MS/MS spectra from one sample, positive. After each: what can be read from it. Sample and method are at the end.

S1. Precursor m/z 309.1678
tall, over 50%: 309.167 [precursor] | short, up to 15%: 291.195 291.159 273.185 163.111 [C11H15O+] 137.096 [C9H13O+] 135.080 [C9H11O+] 133.101 [C10H13+] 127.075 [C7H11O2+] 125.096 [C8H13O+] 123.080 [C8H11O+] 121.101 [C9H13+] 109.101 [C8H13+] 109.065 [C7H9O+] 107.085 [C8H11+] 99.044 [C5H7O2+] 95.085 [C7H11+] 93.070 [C7H9+]
-> Ion formula probably C15H26NaO5+. This spectrum alone may not be enough to confirm it. Confidence 0.51. Retention time: 238 s.

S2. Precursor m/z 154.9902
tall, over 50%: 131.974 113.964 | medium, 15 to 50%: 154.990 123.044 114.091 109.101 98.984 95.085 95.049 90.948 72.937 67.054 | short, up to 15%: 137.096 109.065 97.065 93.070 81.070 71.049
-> Likely iron adduct ion: FeC4H7N2O+. Confidence 0.93. Retention time: 239 s.

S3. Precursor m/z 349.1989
tall, over 50%: 349.199 [precursor] | short, up to 15%: 331.190 291.157 [C15H24NaO4+] 249.110 [C12H18NaO4+] 185.117 [C10H17O3+] 183.101 [C10H15O3+] 165.091 [C10H13O2+] 135.080 [C9H11O+] 125.096 [C8H13O+] 123.080 [C8H11O+] 121.101 [C9H13+] 109.065 [C7H9O+] 107.086 [C8H11+] 99.044 [C5H7O2+] 95.086 [C7H11+] 95.049 [C6H7O+] 93.070 [C7H9+] 85.065 [C5H9O+]
-> Ion formula probably C18H30NaO5+. This scan alone may not settle the call. Confidence 0.80. Retention time: 240 s.

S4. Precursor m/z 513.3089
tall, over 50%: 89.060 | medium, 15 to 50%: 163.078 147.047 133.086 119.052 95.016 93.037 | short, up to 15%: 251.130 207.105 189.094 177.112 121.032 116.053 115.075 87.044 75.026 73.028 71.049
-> Fragments with one fitting formula: 133.086 C6H13O3+, 115.075 C6H11O2+, 89.060 C4H9O2+, 87.044 C4H7O2+, 73.028 C3H5O2+, 71.049 C4H7O+. Candidate ion formulas, none certain: C24H49O9S+ (93% of fragment height). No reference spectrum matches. Retention time: 241 s.

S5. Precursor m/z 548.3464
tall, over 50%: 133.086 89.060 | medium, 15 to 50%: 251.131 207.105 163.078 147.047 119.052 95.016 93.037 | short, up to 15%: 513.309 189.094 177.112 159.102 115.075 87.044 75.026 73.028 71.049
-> Fragments with one fitting formula: 159.102 C8H15O3+, 133.086 C6H13O3+, 115.075 C6H11O2+, 89.060 C4H9O2+, 87.044 C4H7O2+, 73.028 C3H5O2+, 71.049 C4H7O+. Formula: undetermined. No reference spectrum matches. Retention time: 242 s.

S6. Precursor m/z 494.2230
tall, over 50%: 331.138 [C15H23O8+] 203.091 [C9H15O5+] 185.081 [C9H13O4+] | medium, 15 to 50%: 313.128 [C15H21O7+] 129.054 [C6H9O3+] 111.044 [C6H7O2+] 101.060 [C5H9O2+] | short, up to 15%: 459.184 332.142 295.118 204.095 186.084 147.065 [C6H11O4+] 89.060 83.049 55.054
-> Tentatively O=C(O)CCCCC(=O)OCC(COC(=O)CCCCC(=O)O)OC(=O)CCCCC(=O)O (C21H32O12, [M+NH4]+). Confidence 0.70. Retention time: 243 s.
Ranked candidates for C21H32O12 [M+NH4]+: 0.70 O=C(O)CCCCC(=O)OCC(COC(=O)CCCCC(=O)O)OC(=O)CCCCC(=O)O; 0.30 none of these

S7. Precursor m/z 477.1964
tall, over 50%: 331.138 [C15H23O8+] 203.091 [C9H15O5+] 185.081 [C9H13O4+] | medium, 15 to 50%: 313.128 [C15H21O7+] 147.065 [C6H11O4+] 129.055 [C6H9O3+] 111.044 [C6H7O2+] 101.060 [C5H9O2+] | short, up to 15%: 345.154 332.142 295.117 [C15H19O6+] 281.154 [C19H21O2+] 186.084 125.096 [C8H13O+] 123.080 [C8H11O+] 89.060 [C4H9O2+] 83.049 [C5H7O+] 55.054 [C4H7+]
-> Tentatively O=C(O)CCCCC(=O)OCC(COC(=O)CCCCC(=O)O)OC(=O)CCCCC(=O)O (C21H32O12, [M+H]+). Confidence 0.69. Retention time: 243 s.
Ranked candidates for C21H32O12 [M+H]+: 0.69 O=C(O)CCCCC(=O)OCC(COC(=O)CCCCC(=O)O)OC(=O)CCCCC(=O)O; 0.31 none of these

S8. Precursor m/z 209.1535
tall, over 50%: 209.153 [precursor] 177.054 149.060 121.065 [C8H9O+] | medium, 15 to 50%: 191.143 [C13H19O+] 181.086 173.132 [C13H17+] 153.091 [C9H13O2+] 151.112 [C10H15O+] 139.112 [C9H15O+] 133.101 [C10H13+] 125.060 [C7H9O2+] 123.080 [C8H11O+] 107.085 [C8H11+] 106.041 [C7H6O+•] 99.044 [C5H7O2+] 93.070 [C7H9+] 71.049 [C4H7O+]
-> C13H21O2+; most likely C13H20O2 as [M+H]+. No structure assigned. Confidence 0.92. Retention time: 243 s.

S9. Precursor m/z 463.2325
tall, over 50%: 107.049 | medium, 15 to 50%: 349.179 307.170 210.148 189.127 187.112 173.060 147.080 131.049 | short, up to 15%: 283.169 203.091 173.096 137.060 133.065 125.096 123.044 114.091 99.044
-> Losses from the precursor: C6H12O6 to 283.169. Fragments with one fitting formula: 137.060 C8H9O2+, 125.096 C8H13O+, 123.044 C7H7O2+, 114.091 C6H12NO+, 107.049 C7H7O+, 99.044 C5H7O2+. Formula: undetermined. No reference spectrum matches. Retention time: 244 s.

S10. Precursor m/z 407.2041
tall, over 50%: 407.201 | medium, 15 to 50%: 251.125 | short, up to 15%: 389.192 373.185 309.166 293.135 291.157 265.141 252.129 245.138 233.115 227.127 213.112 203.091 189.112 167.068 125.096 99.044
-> Candidate ion formulas, none certain: C20H32NaO7+ (86% of fragment height). The first would be C20H32O7 as [M+Na]+. If C20H32NaO7+: fragments: 389.192 C20H30NaO6+, 293.135 C14H22NaO5+, 265.141 C13H22NaO4+, 251.125 C12H20NaO4+, 245.138 C12H21O5+, 233.115 C12H18NaO3+, 227.127 C12H19O4+, 213.112 C11H17O4+, 189.112 C9H17O4+, 167.068 C7H12NaO3+, 125.096 C8H13O+. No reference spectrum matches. Retention time: 245 s.

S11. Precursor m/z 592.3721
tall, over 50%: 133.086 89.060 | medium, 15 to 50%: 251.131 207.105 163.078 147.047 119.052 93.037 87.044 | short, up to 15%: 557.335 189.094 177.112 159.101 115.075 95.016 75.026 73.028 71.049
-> Fragments with one fitting formula: 159.101 C8H15O3+, 133.086 C6H13O3+, 115.075 C6H11O2+, 89.060 C4H9O2+, 87.044 C4H7O2+, 73.028 C3H5O2+, 71.049 C4H7O+. Formula: undetermined. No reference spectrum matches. Retention time: 245 s.

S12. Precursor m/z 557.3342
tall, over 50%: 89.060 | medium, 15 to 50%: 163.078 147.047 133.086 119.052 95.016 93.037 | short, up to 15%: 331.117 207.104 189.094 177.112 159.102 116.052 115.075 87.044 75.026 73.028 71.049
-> Fragments with one fitting formula: 159.102 C8H15O3+, 133.086 C6H13O3+, 115.075 C6H11O2+, 89.060 C4H9O2+, 87.044 C4H7O2+, 73.028 C3H5O2+, 71.049 C4H7O+. Formula: undetermined. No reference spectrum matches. Retention time: 246 s.

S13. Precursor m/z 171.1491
tall, over 50%: 171.149 [precursor] 89.071 [C3H9N2O+] | medium, 15 to 50%: 148.977 148.018 72.044 [C3H6NO+] | short, up to 15%: 153.091 130.966 130.050 130.008 125.096 [C8H13O+] 120.024 107.085 [C8H11+] 97.101 [C7H13+] 97.008 84.044 [C4H6NO+] 83.085 [C6H11+] 69.070 [C5H9+] 55.055 [C4H7+]
-> Tentatively 3-Cyclohexyl-1,1-dimethylurea, CN(C)C(=O)NC1CCCCC1 or a related isomer (C9H18N2O, [M+H]+). Confidence 0.56. Retention time: 247 s.
Ranked candidates for C9H18N2O [M+H]+: 0.48 3-Cyclohexyl-1,1-dimethylurea, CN(C)C(=O)NC1CCCCC1; 0.52 none of these

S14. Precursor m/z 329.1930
tall, over 50%: 329.193 [precursor] | short, up to 15%: 315.086 311.222 293.211 286.201 275.200 269.081 211.169 [C13H23O2+] 193.159 [C13H21O+] 189.127 [C13H17O+] 165.127 [C11H17O+] 155.106 [C9H15O2+] 127.112 [C8H15O+] 123.080 [C8H11O+] 107.085 [C8H11+] 98.984 95.085 [C7H11+] 71.049 [C4H7O+]
-> C15H30NaO6+; most likely C15H30O6 as [M+Na]+. No structure assigned. Another ion of the same compound would help confirm this. Confidence 0.82. Retention time: 247 s.

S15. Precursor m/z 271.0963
tall, over 50%: 271.096 [precursor] | medium, 15 to 50%: 211.075 [C14H11O2+] 183.080 [C13H11O+] 165.070 [C13H9+] 107.049 [C7H7O+] | short, up to 15%: 251.093 243.101 [C15H15O3+] 239.070 [C15H11O3+] 221.060 [C15H9O2+] 212.081 193.064 [C14H9O+] 181.065 [C13H9O+] 158.996 155.085 [C12H11+] 153.070 [C12H9+] 137.060 [C8H9O2+] 119.049 [C8H7O+] 91.054 [C7H7+]
-> Tentatively COc1cc(C=Cc2ccc(O)c(C=O)c2)ccc1O or a related isomer (C16H14O4, [M+H]+). Confidence 0.50. Retention time: 248 s.
Ranked candidates for C16H14O4 [M+H]+: 0.12 COc1cc(C=Cc2ccc(O)c(C=O)c2)ccc1O; 0.05 COc1cc(C=Cc2ccc(O)cc2)cc(C=O)c1O (in silico); 0.83 none of these

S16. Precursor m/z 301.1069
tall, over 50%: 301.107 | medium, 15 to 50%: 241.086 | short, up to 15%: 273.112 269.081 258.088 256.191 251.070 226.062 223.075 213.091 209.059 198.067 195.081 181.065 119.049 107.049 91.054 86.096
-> Losses from the precursor: CO to 273.112, CH4O to 269.081, C2H4O2 to 241.086. Fragments with one fitting formula: 107.049 C7H7O+, 91.054 C7H7+, 86.096 C5H12N+. Formula: undetermined. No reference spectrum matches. Retention time: 248 s.

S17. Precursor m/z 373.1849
tall, over 50%: 373.186 [precursor] 189.112 [C9H17O4+] 125.096 [C8H13O+] 111.044 [C6H7O2+] 101.060 [C5H9O2+] 97.101 [C7H13+] | medium, 15 to 50%: 227.128 [C12H19O4+] 147.065 [C6H11O4+] 129.055 [C6H9O3+] 107.085 [C8H11+] 83.085 [C6H11+] 83.049 [C5H7O+] 55.055 [C4H7+] | short, up to 15%: 311.221 245.138 [C12H21O5+] 185.081 [C9H13O4+] 171.102 [C9H15O3+] 135.080 [C9H11O+]
-> Ion formula probably C18H29O8+. This scan alone may not settle the call. Confidence 0.68. Retention time: 248 s.

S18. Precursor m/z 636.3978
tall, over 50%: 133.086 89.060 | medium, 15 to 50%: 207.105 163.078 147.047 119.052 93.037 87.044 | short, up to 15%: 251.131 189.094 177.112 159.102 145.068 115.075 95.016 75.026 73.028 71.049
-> Fragments with one fitting formula: 159.102 C8H15O3+, 133.086 C6H13O3+, 115.075 C6H11O2+, 89.060 C4H9O2+, 87.044 C4H7O2+, 73.028 C3H5O2+, 71.049 C4H7O+. Formula: undetermined. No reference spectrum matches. Retention time: 249 s.

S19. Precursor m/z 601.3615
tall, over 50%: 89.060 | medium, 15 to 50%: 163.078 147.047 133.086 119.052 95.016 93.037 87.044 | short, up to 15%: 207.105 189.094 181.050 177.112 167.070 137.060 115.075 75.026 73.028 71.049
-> Fragments with one fitting formula: 167.070 C9H11O3+, 137.060 C8H9O2+, 133.086 C6H13O3+, 115.075 C6H11O2+, 89.060 C4H9O2+, 87.044 C4H7O2+, 73.028 C3H5O2+, 71.049 C4H7O+. Candidate ion formulas, none certain: C28H57O11S+ (94% of fragment height). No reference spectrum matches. Retention time: 249 s.

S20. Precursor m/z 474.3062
tall, over 50%: 215.128 [C11H19O4+] | medium, 15 to 50%: 474.306 [precursor] | short, up to 15%: 229.143 216.131 201.112 133.086 125.096 [C8H13O+] 107.085 99.044 97.101 [C7H13+] 89.060 [C4H9O2+] 87.044
-> Ion formula probably C24H44NO8+. Confidence 0.57. Retention time: 250 s.

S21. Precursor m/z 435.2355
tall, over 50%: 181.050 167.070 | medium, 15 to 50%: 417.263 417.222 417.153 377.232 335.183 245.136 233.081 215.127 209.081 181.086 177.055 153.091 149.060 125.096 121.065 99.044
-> Candidate ion formulas, none certain: C22H36NaO7+ (83% of fragment height). The first would be C22H36O7 as [M+Na]+. If C22H36NaO7+: peaks explained: 377.232 C22H33O5+, 335.183 C17H28NaO5+, 245.136 C10H22NaO5+, 233.081 C13H13O4+, 215.127 C11H19O4+, 209.081 C11H13O4+, 181.086 C10H13O3+, 181.050 C9H9O4+, 177.055 C10H9O3+, 167.070 C9H11O3+, 153.091 C9H13O2+, 149.060 C9H9O2+, 125.096 C8H13O+, 121.065 C8H9O+, 99.044 C5H7O2+. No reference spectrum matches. Retention time: 250 s.

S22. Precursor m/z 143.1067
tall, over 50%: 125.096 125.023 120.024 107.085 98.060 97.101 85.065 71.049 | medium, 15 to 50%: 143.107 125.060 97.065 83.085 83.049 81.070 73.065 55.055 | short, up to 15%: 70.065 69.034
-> Losses from the precursor: H2O to 125.096, 2 H2O to 107.085, CH2O2 to 97.101, C2H6O to 97.065. Fragments with one fitting formula: 125.096 C8H13O+, 98.060 C5H8NO+, 97.101 C7H13+, 97.065 C6H9O+, 85.065 C5H9O+, 83.085 C6H11+, 83.049 C5H7O+, 81.070 C6H9+, 73.065 C4H9O+, 71.049 C4H7O+, 70.065 C4H8N+, 69.034 C4H5O+, 55.055 C4H7+. Formula: undetermined. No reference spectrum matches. Retention time: 250 s.

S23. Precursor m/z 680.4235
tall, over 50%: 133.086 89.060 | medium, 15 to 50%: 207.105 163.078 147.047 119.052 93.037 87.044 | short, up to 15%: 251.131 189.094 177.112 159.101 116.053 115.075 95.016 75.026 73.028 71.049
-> Fragments with one fitting formula: 159.101 C8H15O3+, 133.086 C6H13O3+, 115.075 C6H11O2+, 89.060 C4H9O2+, 87.044 C4H7O2+, 73.028 C3H5O2+, 71.049 C4H7O+. Formula: undetermined. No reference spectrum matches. Retention time: 251 s.

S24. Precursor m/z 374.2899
tall, over 50%: 311.221 [C18H31O4+] 293.211 [C18H29O3+] | medium, 15 to 50%: 275.200 [C18H27O2+] 211.169 [C13H23O2+] 193.159 [C13H21O+] 169.122 [C10H17O2+] 155.106 [C9H15O2+] 127.112 [C8H15O+] 125.096 [C8H13O+] 107.086 [C8H11+] 99.044 [C5H7O2+] | short, up to 15%: 312.224 189.127 [C13H17O+] 175.148 [C13H19+] 167.070 [C9H11O3+] 123.080 [C8H11O+] 88.076 85.065 [C5H9O+]
-> Ion formula C20H40NO5+; adduct and structure open. This scan alone may not settle the call. Confidence 0.91. Retention time: 251 s.

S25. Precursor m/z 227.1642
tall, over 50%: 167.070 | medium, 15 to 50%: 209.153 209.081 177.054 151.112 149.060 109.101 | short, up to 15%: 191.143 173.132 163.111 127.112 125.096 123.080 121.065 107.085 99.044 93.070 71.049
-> C13H23O3+; most likely C13H22O3 as [M+H]+. No structure assigned. Some main peaks are unassigned, so the spectrum may be mixed. Retention time: 253 s.

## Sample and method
Source given for the study: built environment
Acquired on: Q Exactive
Preparation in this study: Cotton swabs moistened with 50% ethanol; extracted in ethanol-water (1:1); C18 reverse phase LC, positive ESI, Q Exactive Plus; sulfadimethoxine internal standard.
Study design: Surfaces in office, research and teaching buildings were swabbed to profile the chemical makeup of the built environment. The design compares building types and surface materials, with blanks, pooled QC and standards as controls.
Sample: setting: research building; surface location: door_handle_office; material: metal surface swab; method: C18 positive ESI Q Exactive Plus; extract: 50% ethanol
Data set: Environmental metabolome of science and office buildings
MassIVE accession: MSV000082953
